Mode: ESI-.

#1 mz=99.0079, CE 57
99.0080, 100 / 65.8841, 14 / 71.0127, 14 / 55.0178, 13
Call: C4H3O3-; most likely C4H4O3 as [M-H]-. No structure assigned. Estimated probability 0.85. tR 1.0 min.
Assigned peaks: 55.0178 = C3H3O- (loss of CO2); 71.0127 = C3H3O2- (loss of CO); 99.0080 = precursor
Possible structures for C4H4O3 [M-H]- (probability): Succinic anhydride, O=C1CCC(=O)O1, p=0.21; something else, p=0.79

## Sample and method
Mass spectrometer: Thermo Q Exactive HF hybrid Orbitrap
Sample metadata: run type: medium control; treatment: Dexchlorpheniraminemaleate; material: bacterial growth medium; dose: 20 µM; medium: Brain Heart Infusion; chromatography: HILIC; ACQUITY UPLC BEH Amide (150 x 2.1mm,1.7um)
Data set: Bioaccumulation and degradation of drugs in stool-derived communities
